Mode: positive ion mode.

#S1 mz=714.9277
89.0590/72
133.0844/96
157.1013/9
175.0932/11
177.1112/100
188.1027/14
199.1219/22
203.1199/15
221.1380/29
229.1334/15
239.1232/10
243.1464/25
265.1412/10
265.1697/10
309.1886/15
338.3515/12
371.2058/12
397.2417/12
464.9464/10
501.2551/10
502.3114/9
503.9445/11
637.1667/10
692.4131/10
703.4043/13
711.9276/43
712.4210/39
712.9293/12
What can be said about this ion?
Small ions: 157.1013 C12H13+, 89.0590 C4H9O2+. Possible markers: 89.0590 (polyethylene glycol unit). No formula scored well. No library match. Eluted at 225 s.

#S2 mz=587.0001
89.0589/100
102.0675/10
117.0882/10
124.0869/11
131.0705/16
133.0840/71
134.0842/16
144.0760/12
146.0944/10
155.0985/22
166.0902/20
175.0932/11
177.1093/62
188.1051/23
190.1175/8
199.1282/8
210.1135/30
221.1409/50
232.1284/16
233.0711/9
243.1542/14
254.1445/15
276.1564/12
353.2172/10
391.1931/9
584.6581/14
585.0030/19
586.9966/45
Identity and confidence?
Small ions: 144.0760 C5H10N3O2+, 131.0705 C6H11O3+, 89.0589 C4H9O2+. Possible markers: 89.0589 (polyethylene glycol unit). No formula scored well. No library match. Eluted at 234 s.

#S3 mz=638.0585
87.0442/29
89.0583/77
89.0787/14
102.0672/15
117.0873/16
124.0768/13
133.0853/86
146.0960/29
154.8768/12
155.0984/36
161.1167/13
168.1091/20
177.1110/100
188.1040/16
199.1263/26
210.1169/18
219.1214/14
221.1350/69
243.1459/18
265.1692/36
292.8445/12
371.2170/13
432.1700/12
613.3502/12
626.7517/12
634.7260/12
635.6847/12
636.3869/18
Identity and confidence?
Small ions: 146.0960 C10H12N+, 87.0442 C4H7O2+. No formula scored well. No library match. Eluted at 239 s.

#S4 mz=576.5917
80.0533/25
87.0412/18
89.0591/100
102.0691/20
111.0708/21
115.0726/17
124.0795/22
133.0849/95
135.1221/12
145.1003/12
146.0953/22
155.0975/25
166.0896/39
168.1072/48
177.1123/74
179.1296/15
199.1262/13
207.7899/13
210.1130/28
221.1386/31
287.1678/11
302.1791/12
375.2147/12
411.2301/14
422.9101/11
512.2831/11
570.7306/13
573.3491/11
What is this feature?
Small ions: 146.0953 C10H12N+, 145.1003 C11H13+, 89.0591 C4H9O2+. Possible markers: 89.0591 (polyethylene glycol unit). No formula scored well. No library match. Eluted at 246 s.

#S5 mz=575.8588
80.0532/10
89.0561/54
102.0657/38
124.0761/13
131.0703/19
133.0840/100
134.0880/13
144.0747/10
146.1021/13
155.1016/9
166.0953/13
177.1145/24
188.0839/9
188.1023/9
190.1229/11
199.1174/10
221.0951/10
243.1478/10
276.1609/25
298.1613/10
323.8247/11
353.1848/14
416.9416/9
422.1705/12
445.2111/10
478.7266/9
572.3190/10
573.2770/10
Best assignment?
Small ions: 131.0703 C6H11O3+, 124.0761 C7H10NO+, 102.0657 C3H8N3O+. No formula scored well. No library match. Eluted at 247 s.

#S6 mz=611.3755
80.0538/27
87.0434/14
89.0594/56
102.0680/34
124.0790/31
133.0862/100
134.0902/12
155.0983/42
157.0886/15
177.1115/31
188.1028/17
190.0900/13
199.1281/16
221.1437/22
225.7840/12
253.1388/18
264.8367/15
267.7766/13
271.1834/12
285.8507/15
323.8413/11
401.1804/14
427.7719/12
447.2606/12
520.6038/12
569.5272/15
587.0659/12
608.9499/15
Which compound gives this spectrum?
Small ions: 133.0862 C6H13O3+, 89.0594 C4H9O2+, 87.0434 C4H7O2+. Possible markers: 133.0862 (polyethylene glycol unit), 89.0594 (polyethylene glycol unit). No formula scored well. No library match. Eluted at 249 s.

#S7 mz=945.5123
109.1025/8
180.0553/10
181.1227/6 C11H17O2+
195.1348/8
207.1358/6
208.1393/6
215.1848/6
249.1910/6
339.2683/10 C24H35O+
357.2772/100 C24H37O2+
358.2792/31
373.1901/7 C15H33O8S+
375.2881/22 C24H39O3+
388.3718/8
397.2800/12 C19H41O8+
413.2672/6 C26H37O4+
429.1122/14
495.1895/6
563.3281/7 C24H51O14+
580.6968/6
712.3114/11
749.5620/8
767.5829/10
842.9670/7
847.5282/11
848.5344/7
865.5565/6
925.3427/6
Annotation?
Ion formula probably C48H81O14S2+. A better scan would help confirm this. (p = 0.84). Eluted at 271 s.

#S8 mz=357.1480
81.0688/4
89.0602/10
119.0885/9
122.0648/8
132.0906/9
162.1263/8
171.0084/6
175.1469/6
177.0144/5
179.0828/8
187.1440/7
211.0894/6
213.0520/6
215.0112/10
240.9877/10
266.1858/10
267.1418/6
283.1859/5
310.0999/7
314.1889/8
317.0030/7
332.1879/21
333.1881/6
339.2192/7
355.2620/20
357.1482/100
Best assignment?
Neutral losses: C6H10O4 to 211.0894. Small ions: 89.0602 C4H9O2+. Possible markers: 89.0602 (polyethylene glycol unit). No formula scored well. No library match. Eluted at 313 s.

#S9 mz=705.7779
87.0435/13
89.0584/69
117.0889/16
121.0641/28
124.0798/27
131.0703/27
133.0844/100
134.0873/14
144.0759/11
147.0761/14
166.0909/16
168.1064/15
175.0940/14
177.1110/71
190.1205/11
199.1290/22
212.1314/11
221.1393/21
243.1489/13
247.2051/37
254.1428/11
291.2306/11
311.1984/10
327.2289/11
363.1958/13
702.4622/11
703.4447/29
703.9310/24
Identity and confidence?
Small ions: 147.0761 C5H11N2O3+, 144.0759 C5H10N3O2+, 131.0703 C6H11O3+, 87.0435 C4H7O2+. No formula scored well. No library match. Eluted at 366 s.

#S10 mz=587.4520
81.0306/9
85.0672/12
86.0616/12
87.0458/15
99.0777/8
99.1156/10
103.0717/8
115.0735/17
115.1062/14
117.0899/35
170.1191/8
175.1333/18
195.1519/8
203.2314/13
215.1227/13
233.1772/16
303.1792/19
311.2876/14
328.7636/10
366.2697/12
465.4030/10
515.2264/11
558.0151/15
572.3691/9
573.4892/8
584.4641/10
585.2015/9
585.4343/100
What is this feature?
Ion formula probably C33H63O8+. A better scan would help confirm this. Eluted at 512 s.

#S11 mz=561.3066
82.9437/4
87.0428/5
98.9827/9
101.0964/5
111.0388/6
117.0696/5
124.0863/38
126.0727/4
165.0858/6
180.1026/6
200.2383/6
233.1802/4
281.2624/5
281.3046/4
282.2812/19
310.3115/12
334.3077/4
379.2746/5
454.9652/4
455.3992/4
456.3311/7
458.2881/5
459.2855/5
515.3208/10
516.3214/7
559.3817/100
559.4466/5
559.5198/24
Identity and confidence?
Small ions: 124.0863 C6H10N3+, 117.0696 C9H9+, 101.0964 C6H13O+. No formula scored well. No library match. Eluted at 586 s.

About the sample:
Species: Homo sapiens
Instrument: maXis
Study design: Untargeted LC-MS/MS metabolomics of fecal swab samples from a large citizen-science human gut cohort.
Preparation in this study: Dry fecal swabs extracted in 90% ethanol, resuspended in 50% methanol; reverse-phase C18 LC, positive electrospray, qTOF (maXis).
Material: feces
Clinical group: unhealthy (not otherwise specified)
Extract: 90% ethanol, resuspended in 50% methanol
Dataset: AmericanGut3K dataset
